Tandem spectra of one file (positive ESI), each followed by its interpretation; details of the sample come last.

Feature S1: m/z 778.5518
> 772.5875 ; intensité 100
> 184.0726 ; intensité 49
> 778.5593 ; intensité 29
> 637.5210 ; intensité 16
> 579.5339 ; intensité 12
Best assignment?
Ion formula probably C43H82KNO6P+. Another ion of the same compound would help confirm this. It comes off at 390 s.

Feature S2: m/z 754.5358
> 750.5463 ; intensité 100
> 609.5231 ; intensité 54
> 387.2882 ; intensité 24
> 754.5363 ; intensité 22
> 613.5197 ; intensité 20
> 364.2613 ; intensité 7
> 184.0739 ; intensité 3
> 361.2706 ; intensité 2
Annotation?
Ion formula probably C42H77NO8P+. This scan alone may not settle the call. It comes off at 397 s.

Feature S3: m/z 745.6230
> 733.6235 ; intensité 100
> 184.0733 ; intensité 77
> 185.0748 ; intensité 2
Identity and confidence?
The ion is C42H86N2O6P+. Estimated probability 0.95. It comes off at 399 s.
Fragment ions: m/z 184.0733 C5H15NO4P+

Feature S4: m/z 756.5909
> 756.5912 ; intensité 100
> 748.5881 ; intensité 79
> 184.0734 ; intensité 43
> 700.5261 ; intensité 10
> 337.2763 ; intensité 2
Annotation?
Ion formula probably C43H83NO7P+. It comes off at 402 s.

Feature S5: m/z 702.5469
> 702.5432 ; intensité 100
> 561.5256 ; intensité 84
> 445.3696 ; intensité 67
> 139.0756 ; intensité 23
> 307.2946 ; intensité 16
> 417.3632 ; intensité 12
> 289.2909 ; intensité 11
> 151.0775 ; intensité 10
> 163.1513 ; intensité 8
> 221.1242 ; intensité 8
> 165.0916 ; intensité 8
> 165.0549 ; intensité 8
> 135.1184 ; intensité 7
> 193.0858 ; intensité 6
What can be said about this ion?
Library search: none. Formula: undetermined. Losses from the precursor: C2H8NO4P to 561.5256. By mass alone: 165.0916 C10H13O2+. It comes off at 404 s.

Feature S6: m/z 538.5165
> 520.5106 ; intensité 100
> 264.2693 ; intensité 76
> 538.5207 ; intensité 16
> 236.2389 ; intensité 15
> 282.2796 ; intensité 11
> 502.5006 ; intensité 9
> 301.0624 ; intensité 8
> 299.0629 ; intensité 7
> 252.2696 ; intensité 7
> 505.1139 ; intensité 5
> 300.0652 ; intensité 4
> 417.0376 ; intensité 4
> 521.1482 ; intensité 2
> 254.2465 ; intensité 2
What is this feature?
Tentatively the lipid Cer 34:1;O2 (C34H67NO3, [M+H]+). Estimated probability 0.60. It comes off at 410 s.
Fragment ions: m/z 252.2696 C17H34N+ | m/z 264.2693 C18H34N+ | m/z 282.2796 C18H36NO+ | m/z 520.5106 C34H66NO2+ (loss of H2O) | m/z 538.5207 C34H68NO3+ (precursor)

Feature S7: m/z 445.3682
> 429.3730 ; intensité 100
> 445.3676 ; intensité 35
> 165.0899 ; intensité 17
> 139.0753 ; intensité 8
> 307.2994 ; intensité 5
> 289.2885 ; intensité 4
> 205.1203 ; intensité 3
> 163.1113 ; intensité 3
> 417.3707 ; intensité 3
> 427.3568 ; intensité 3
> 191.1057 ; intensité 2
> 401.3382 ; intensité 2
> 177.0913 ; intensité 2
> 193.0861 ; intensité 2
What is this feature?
Ion formula probably C29H49O3+. This scan alone may not settle the call. It comes off at 415 s.

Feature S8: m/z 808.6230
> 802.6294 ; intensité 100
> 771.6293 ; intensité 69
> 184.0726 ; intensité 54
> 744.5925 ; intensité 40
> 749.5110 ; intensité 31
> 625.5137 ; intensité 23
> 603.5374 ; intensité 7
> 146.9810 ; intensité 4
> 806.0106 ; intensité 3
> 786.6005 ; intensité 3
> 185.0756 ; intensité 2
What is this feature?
Ion formula probably C47H87NO7P+. It comes off at 416 s.

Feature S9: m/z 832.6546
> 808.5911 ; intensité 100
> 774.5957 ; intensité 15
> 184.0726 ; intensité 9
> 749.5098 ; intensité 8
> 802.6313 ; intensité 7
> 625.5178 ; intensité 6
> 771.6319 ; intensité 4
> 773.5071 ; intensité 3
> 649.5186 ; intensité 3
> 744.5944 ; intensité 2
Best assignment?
Ion formula probably C45H91N3O8P+. Another ion of the same compound would help confirm this. Much of the strong signal is not assigned to this ion. It comes off at 416 s.

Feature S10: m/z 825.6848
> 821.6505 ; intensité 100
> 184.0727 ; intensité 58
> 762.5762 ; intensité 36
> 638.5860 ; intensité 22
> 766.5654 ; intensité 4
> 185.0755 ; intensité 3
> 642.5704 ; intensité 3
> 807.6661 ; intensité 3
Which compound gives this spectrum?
Ion formula probably C48H94N2O6P+. This scan alone may not settle the call. It comes off at 443 s.

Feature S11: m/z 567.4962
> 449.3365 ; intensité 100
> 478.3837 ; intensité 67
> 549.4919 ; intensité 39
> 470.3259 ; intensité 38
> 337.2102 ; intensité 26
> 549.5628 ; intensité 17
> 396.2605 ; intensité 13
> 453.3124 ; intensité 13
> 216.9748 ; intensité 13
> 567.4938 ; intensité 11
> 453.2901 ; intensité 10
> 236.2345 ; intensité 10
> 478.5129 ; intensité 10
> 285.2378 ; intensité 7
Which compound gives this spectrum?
Ion formula probably C35H67O5+. This scan alone may not settle the call. Much of the strong signal is not assigned to this ion. It comes off at 448 s.

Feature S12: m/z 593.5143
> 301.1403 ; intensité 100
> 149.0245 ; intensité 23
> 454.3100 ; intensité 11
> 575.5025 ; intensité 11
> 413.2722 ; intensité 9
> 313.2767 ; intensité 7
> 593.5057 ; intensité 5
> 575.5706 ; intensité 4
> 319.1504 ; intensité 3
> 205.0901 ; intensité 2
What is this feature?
The ion is C37H69O5+. This scan alone may not settle the call. Much of the strong signal is not assigned to this ion. It comes off at 453 s.

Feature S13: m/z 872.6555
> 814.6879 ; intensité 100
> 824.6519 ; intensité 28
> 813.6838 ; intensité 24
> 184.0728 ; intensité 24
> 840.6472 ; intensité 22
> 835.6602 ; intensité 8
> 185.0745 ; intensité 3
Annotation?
Ion formula probably C50H92NNaO7P+. Much of the strong signal is not assigned to this ion. It comes off at 455 s.

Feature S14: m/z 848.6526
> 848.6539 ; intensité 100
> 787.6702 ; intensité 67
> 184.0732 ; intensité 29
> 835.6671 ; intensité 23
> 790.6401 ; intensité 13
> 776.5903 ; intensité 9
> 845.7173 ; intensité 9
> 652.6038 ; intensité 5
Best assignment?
Ion formula probably C50H91NO7P+. It comes off at 457 s.

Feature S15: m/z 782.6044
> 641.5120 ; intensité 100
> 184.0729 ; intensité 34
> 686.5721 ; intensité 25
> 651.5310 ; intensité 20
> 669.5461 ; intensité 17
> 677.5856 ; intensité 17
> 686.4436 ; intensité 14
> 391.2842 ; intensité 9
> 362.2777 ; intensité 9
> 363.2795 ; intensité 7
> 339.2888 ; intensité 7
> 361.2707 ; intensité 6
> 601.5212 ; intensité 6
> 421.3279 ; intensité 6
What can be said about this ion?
Ion formula probably C45H85NO7P+. Another ion of the same compound would help confirm this. Estimated probability 0.72. It comes off at 462 s.
Fragment ions: m/z 184.0729 C5H15NO4P+ | m/z 339.2888 C21H39O3+ | m/z 391.2842 C24H39O4+ | m/z 677.5856 C39H82O6P+ (loss of C6H3NO)

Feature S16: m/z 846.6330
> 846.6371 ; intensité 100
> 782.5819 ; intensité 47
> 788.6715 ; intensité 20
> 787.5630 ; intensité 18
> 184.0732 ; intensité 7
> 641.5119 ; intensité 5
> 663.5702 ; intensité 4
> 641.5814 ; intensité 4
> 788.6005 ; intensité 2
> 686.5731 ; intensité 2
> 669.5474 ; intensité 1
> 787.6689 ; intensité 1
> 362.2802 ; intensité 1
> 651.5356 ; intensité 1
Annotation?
Probably PC O-40:4, C48H90NO7P, as [M+Na]+. Another ion of the same compound would help confirm this. Estimated probability 0.77. It comes off at 462 s.
Fragment ions: m/z 641.5814 C41H78NaO3+ | m/z 787.5630 C45H81NaO7P+ (loss of C3H9N) | m/z 846.6371 C48H90NNaO7P+ (precursor)

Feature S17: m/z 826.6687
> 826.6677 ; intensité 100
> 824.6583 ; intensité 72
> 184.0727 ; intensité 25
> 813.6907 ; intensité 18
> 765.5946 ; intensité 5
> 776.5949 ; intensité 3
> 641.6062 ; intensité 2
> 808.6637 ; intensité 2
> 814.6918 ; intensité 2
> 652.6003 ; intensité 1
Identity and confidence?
Ion formula probably C48H93NO7P+. It comes off at 465 s.

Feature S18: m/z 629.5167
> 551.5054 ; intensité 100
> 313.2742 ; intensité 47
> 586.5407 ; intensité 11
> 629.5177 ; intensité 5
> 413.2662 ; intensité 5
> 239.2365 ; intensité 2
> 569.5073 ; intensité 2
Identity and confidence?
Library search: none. Ranked ion formulas (unconfirmed): C40H69O5+ (score 0.23, explains 68%). It comes off at 471 s.

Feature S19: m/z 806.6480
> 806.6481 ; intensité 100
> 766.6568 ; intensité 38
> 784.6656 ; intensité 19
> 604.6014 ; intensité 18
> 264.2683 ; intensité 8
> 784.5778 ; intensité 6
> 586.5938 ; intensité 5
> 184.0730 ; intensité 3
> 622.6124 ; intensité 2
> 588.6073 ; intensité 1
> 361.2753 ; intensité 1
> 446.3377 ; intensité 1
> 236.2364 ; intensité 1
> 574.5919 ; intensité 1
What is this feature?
Probably HexCer 40:1;O2, C46H89NO8, as [M+Na]+. Estimated probability 0.77. It comes off at 472 s.
Fragment ions: m/z 264.2683 C18H34N+ | m/z 586.5938 C40H76NO+ | m/z 622.6124 C40H80NO3+ (loss of C6H9NaO5) | m/z 766.6568 C46H88NO7+ (loss of HNaO) | m/z 806.6481 C46H89NNaO8+ (precursor)

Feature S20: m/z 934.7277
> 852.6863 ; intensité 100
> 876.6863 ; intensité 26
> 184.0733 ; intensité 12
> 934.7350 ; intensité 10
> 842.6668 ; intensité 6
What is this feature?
Ion formula probably C55H101NO8P+. It comes off at 473 s.
Fragment ions: m/z 184.0733 C5H15NO4P+ | m/z 842.6668 C48H93NO8P+ (loss of C7H8) | m/z 852.6863 C50H95NO7P+ (loss of C5H6O) | m/z 876.6863 C52H95NO7P+ (loss of C3H6O) | m/z 934.7350 C55H101NO8P+ (precursor)

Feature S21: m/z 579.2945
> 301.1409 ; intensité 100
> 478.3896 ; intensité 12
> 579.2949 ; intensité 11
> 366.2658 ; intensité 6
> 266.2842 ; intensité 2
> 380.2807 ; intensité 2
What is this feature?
The ion is C32H44NaO8+. This scan alone may not settle the call. Estimated probability 0.96. It comes off at 482 s.
Fragment ions: m/z 301.1409 C16H22NaO4+ | m/z 579.2949 C32H44NaO8+ (precursor)

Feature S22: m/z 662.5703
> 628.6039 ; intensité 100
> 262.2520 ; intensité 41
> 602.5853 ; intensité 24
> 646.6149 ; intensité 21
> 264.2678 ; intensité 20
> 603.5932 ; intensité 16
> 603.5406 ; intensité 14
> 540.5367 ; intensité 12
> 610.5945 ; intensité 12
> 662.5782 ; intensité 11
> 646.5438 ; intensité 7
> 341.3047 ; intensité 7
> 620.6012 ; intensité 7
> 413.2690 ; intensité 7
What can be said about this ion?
Ion formula probably C41H76NO5+. Much of the strong signal is not assigned to this ion. It comes off at 485 s.

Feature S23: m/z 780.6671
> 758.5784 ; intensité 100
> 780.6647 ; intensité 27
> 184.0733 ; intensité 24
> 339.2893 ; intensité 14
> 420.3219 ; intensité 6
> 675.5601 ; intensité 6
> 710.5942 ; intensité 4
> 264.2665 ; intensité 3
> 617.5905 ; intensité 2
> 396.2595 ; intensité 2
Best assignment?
Ion formula probably C47H90NO7+. This scan alone may not settle the call. Much of the strong signal is not assigned to this ion. It comes off at 487 s.

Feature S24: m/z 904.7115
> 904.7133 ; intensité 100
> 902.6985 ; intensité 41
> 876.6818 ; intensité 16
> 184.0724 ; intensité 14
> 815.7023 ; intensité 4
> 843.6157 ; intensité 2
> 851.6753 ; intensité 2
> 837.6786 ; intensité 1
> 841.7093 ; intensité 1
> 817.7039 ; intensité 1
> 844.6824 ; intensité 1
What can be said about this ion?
Ion formula probably C54H99NO7P+. It comes off at 488 s.

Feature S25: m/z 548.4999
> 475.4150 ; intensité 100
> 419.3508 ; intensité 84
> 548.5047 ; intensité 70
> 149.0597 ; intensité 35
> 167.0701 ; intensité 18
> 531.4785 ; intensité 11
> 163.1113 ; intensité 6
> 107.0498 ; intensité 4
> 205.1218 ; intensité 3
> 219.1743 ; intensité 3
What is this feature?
[M+NH4]+ of C35H62O3; probably Irganox 1076, CCCCCCCCCCCCCCCCCCOC(=O)CCc1cc(C(C)(C)C)c(O)c(C(C)(C)C)c1 or a near isomer. Estimated probability 0.77. It comes off at 490 s.
Ranked candidates for C35H62O3 [M+NH4]+: Irganox 1076, CCCCCCCCCCCCCCCCCCOC(=O)CCc1cc(C(C)(C)C)c(O)c(C(C)(C)C)c1 0.77 | octadecyl 3-(2,3-ditert-butyl-4-hydroxyphenyl)propanoate, CCCCCCCCCCCCCCCCCCOC(=O)CCc1ccc(O)c(C(C)(C)C)c1C(C)(C)C 0.03 | other 0.20
Fragment ions: m/z 107.0498 C7H7O+ | m/z 149.0597 C9H9O2+ | m/z 163.1113 C11H15O+ | m/z 167.0701 C9H11O3+ | m/z 419.3508 C27H47O3+ (loss of C8H19N) | m/z 475.4150 C31H55O3+ (loss of C4H11N) | m/z 531.4785 C35H63O3+ (loss of NH3) | m/z 548.5047 C35H66NO3+ (precursor)

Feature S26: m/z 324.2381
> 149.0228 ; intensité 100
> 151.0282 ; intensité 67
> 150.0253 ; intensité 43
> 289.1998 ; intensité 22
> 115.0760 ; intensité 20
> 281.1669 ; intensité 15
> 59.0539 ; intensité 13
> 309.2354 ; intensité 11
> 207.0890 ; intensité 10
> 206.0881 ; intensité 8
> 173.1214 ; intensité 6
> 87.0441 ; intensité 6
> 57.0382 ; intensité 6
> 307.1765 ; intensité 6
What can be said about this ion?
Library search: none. Formula: undetermined. Losses from the precursor: H2O + NH3 to 289.1998. By mass alone: 115.0760 C6H11O2+, 87.0441 C4H7O2+. It comes off at 499 s.

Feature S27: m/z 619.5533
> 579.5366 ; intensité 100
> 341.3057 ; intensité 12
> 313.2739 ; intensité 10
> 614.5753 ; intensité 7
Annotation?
Reads as inorganic or metal-containing ion. Estimated probability 0.65. It comes off at 502 s.

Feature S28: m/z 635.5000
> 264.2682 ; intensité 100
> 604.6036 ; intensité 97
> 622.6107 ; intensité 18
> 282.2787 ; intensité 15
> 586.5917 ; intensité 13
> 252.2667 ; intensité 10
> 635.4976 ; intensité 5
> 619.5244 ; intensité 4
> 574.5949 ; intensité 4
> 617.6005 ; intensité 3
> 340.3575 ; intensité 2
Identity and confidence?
Ion formula probably C37H72KO5+. Another ion of the same compound would help confirm this. Much of the strong signal is not assigned to this ion. It comes off at 503 s.

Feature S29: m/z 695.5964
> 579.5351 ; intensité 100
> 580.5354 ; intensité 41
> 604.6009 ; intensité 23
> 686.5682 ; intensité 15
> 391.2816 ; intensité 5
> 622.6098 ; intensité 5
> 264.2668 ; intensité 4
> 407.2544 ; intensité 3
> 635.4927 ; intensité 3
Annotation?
Reads as inorganic or metal-containing ion. Estimated probability 0.65. It comes off at 503 s.

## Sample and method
Run type: pooled QC
Method: QTOF positive mode
Project: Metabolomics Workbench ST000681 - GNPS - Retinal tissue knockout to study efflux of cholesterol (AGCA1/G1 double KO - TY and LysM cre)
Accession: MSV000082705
